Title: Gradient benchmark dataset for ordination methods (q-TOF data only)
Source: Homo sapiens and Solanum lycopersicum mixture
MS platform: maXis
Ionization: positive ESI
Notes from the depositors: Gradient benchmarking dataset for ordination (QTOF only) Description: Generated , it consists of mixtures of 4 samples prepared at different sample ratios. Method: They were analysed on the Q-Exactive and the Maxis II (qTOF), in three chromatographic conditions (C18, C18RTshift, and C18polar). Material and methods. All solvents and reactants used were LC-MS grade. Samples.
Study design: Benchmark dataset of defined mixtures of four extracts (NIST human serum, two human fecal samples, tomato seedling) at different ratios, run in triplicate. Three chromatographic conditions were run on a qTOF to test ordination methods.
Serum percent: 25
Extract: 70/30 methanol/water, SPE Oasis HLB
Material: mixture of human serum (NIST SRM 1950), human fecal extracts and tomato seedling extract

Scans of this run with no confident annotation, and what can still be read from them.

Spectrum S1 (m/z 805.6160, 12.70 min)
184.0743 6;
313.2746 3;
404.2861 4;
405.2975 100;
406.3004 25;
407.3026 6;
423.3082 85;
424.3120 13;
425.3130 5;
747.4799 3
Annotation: Ion formula probably C46H86NaO9+. Another ion of the same compound would help confirm this. Estimated probability 0.56.

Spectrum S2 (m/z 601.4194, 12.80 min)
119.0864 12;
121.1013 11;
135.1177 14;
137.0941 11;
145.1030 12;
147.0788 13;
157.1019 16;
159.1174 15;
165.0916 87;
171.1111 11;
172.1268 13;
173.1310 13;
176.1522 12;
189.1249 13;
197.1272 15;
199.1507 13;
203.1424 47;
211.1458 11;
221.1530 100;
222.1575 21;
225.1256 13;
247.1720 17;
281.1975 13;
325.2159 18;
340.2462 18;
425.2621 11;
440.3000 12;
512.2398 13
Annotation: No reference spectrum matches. No confident formula. Low-mass fragments fit 121.1013 C9H13+.

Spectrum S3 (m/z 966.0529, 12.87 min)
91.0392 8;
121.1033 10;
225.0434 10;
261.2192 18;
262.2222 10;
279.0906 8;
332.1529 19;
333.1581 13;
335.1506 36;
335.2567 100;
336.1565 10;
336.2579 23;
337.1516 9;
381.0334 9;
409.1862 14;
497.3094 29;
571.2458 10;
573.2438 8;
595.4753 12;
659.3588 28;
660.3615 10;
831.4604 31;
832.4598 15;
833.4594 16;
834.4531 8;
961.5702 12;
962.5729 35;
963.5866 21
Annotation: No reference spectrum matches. No confident formula. Low-mass fragments fit 91.0392 C3H7O3+.

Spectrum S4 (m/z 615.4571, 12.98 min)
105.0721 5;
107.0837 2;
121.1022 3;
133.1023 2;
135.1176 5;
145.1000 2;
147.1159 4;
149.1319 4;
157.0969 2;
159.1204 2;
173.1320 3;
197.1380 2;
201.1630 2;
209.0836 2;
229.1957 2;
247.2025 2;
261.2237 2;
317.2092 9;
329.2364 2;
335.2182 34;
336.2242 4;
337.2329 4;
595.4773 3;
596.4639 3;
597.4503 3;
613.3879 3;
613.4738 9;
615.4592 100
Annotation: Ion formula probably C36H64NaO6+. Estimated probability 0.85.
Peak assignments: m/z 145.1000 C11H13+; m/z 147.1159 C11H15+; m/z 149.1319 C11H17+; m/z 173.1320 C13H17+; m/z 201.1630 C15H21+; m/z 229.1957 C17H25+; m/z 247.2025 C15H28NaO+; m/z 335.2182 C18H32NaO4+; m/z 337.2329 C18H34NaO4+; m/z 597.4503 C36H62NaO5+; m/z 615.4592 C36H64NaO6+ precursor

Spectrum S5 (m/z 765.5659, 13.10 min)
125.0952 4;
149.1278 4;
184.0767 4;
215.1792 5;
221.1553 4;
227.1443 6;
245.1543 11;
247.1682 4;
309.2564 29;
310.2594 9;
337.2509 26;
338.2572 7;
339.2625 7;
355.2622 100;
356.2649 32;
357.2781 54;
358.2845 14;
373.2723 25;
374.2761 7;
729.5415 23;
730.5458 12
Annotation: Ion formula probably C48H77O7+. Estimated probability 0.51.
Ranked candidates for C48H76O7 [M+H]+: 0.16 CC(CCC(=O)OC1CCC2(C)C(CCC3C2CC(O)C2(C)C(C(C)CCC(=O)O)CCC32)C1)C1CCC2C3CCC4CC(O)CCC4(C)C3CC(=O)C12C; 0.84 not listed
Peak assignments: m/z 215.1792 C16H23+; m/z 245.1543 C16H21O2+; m/z 247.1682 C16H23O2+; m/z 309.2564 C23H33+; m/z 337.2509 C24H33O+; m/z 355.2622 C24H35O2+; m/z 357.2781 C24H37O2+; m/z 358.2845 C24H38O2+•; m/z 373.2723 C24H37O3+; m/z 729.5415 C48H73O5+

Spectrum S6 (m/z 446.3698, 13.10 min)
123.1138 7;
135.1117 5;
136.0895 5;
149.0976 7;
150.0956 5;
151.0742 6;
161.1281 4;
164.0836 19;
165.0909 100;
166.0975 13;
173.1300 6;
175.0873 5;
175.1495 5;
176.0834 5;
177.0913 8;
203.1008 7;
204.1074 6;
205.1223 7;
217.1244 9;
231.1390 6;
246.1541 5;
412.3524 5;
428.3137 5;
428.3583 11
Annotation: The ion is C29H49O3+. Likely class: Prenol lipids. The selected precursor is its M+1 isotope peak. Estimated probability 0.98.

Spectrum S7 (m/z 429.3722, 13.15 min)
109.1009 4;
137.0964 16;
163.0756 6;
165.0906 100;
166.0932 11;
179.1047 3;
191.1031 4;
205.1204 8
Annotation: Ion formula probably C29H49O2+. A better scan would help confirm this. Estimated probability 0.74.
Peak assignments: m/z 137.0964 C9H13O+; m/z 163.0756 C10H11O2+; m/z 165.0906 C10H13O2+

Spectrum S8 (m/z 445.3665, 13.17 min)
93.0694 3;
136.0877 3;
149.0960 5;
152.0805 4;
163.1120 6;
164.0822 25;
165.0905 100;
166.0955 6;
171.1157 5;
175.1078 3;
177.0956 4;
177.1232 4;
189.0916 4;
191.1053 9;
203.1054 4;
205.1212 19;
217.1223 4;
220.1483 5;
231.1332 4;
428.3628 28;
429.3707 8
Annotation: C29H49O3+; most likely C29H48O3 as [M+H]+. No structure assigned. Estimated probability 0.85.
Ranked candidates for C29H48O3 [M+H]+: 0.17 Cc1c(C)c2c(c(C)c1O)CC(=O)C(C)(CCCC(C)CCCC(C)CCCC(C)C)O2; 0.06 Cc1c(C)c2c(c(C)c1O)CCC(C)(CCCC(C)CCCC(C)CCCC1(C)CO1)O2 (in silico); 0.77 not listed
Peak assignments: m/z 149.0960 C10H13O+; m/z 163.1120 C11H15O+; m/z 164.0822 C10H12O2+•; m/z 165.0905 C10H13O2+; m/z 171.1157 C13H15+; m/z 191.1053 C12H15O2+; m/z 205.1212 C13H17O2+; m/z 217.1223 C14H17O2+; m/z 428.3628 C29H48O2+•

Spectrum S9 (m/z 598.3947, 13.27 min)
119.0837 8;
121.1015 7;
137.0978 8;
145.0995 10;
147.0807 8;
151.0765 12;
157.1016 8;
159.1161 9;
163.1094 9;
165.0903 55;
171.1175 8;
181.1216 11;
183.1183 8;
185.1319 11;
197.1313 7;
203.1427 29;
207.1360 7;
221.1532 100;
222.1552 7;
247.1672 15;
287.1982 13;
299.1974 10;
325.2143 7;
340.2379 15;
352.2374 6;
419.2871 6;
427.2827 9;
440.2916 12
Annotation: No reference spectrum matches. No confident formula. Low-mass fragments fit 159.1161 C12H15+, 157.1016 C12H13+, 121.1015 C9H13+.

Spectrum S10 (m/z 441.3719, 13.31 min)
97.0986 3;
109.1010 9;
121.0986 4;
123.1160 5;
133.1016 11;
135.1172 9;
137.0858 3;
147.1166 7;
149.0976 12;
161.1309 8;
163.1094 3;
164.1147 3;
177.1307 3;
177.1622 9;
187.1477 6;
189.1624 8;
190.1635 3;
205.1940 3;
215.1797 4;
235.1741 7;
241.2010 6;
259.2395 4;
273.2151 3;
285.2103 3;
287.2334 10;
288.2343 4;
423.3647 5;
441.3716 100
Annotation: C30H49O2+; most likely C30H48O2 as [M+H]+. No structure assigned.

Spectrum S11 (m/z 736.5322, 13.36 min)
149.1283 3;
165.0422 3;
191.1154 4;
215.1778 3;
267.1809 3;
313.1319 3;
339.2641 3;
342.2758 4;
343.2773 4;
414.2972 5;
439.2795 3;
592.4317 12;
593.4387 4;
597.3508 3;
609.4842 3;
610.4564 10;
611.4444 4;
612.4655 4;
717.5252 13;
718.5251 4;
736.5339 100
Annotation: The ion is C40H75NNaO9+. Likely class: Sphingolipids. Another ion of the same compound would help confirm this. Estimated probability 0.98.
Peak assignments: m/z 165.0422 C8H7NO3+•; m/z 215.1778 C16H23+; m/z 267.1809 C12H27O6+; m/z 339.2641 C22H36NaO+; m/z 342.2758 C21H37NNaO+; m/z 414.2972 C24H41NNaO3+; m/z 736.5339 C40H75NNaO9+ precursor

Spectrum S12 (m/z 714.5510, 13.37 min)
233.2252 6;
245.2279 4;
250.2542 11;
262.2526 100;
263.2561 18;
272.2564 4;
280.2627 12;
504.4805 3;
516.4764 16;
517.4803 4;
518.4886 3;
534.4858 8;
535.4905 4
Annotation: C40H76NO9+; most likely C40H75NO9 as [M+H]+. No structure assigned. Estimated probability 0.99.
Peak assignments: m/z 233.2252 C17H29+; m/z 262.2526 C18H32N+; m/z 272.2564 C16H34NO2+; m/z 280.2627 C18H34NO+; m/z 516.4764 C34H62NO2+; m/z 534.4858 C34H64NO3+

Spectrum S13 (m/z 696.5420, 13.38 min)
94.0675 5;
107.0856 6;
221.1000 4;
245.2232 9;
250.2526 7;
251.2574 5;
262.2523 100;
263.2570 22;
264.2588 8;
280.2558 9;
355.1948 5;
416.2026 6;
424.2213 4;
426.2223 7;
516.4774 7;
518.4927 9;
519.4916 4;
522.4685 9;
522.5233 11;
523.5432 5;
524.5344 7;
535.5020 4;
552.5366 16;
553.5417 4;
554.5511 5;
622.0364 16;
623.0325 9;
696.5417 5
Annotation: The ion is C40H74NO8+. A better scan would help confirm this. Estimated probability 0.97.
Peak assignments: m/z 107.0856 C8H11+; m/z 250.2526 C17H32N+; m/z 262.2523 C18H32N+; m/z 516.4774 C34H62NO2+; m/z 518.4927 C34H64NO2+; m/z 519.4916 C38H63+; m/z 522.5233 C34H68NO2+; m/z 523.5432 C35H71O2+; m/z 552.5366 C35H70NO3+; m/z 696.5417 C40H74NO8+ precursor

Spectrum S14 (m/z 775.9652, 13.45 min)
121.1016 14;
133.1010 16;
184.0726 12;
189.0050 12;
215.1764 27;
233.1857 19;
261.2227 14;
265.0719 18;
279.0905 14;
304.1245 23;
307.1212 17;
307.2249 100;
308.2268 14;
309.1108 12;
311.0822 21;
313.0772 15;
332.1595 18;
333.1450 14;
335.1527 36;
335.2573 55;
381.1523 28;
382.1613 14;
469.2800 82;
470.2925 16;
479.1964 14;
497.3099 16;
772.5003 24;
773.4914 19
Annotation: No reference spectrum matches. No confident formula. Low-mass fragments fit 133.1010 C10H13+, 121.1016 C9H13+.

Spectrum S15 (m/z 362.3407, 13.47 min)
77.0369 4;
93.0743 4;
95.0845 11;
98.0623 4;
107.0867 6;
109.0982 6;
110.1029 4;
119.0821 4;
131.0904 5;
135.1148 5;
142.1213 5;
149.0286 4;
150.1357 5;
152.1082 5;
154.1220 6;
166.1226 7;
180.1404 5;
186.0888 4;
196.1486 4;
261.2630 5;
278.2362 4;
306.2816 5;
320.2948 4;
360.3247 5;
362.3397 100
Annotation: Ion formula probably C24H44NO+.

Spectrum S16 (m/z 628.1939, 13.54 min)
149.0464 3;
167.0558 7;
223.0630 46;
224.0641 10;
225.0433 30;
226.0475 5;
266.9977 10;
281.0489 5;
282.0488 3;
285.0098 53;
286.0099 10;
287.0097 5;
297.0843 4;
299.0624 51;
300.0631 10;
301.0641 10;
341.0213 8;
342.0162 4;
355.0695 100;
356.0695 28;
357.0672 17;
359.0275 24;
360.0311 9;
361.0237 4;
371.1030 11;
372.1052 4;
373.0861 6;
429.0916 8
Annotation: Reads as siloxane background ion. Estimated probability 0.95.

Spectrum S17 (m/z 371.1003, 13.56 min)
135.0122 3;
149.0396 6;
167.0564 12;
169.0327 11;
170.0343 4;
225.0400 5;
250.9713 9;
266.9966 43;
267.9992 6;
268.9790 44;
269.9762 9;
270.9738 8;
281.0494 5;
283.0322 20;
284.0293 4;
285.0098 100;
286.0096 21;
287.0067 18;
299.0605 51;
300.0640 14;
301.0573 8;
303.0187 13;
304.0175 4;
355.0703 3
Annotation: Reads as siloxane background ion. Estimated probability 0.95.

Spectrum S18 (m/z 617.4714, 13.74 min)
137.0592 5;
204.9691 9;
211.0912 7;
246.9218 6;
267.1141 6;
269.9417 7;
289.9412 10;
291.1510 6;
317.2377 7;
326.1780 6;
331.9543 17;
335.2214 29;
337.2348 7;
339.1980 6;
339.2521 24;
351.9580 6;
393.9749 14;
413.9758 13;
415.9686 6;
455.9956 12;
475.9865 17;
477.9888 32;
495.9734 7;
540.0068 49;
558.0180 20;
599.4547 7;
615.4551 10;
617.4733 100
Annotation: Ion formula probably C36H66NaO6+. A better scan would help confirm this. Some main peaks are unassigned, so the spectrum may be mixed.

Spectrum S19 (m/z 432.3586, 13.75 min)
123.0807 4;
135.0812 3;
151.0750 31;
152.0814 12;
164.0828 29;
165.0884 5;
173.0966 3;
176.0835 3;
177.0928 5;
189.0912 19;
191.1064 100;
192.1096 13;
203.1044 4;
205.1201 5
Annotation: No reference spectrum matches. Candidate ion formulas, none certain: C24H51NO3P+ (56% of fragment height).
